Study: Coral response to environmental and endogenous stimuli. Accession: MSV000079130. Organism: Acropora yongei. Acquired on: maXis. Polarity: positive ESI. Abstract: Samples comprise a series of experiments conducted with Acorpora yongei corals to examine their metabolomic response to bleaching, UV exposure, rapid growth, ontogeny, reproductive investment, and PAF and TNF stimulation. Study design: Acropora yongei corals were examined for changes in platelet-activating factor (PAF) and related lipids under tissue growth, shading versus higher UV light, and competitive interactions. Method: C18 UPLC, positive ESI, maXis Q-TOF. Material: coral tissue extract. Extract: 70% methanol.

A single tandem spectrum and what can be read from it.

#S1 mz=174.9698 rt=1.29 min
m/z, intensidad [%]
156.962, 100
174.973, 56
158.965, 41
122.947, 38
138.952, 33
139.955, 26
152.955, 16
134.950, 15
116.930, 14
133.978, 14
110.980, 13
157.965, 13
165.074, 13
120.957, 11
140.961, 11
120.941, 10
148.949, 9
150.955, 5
Likely inorganic or metal-containing ion. (p = 0.80)
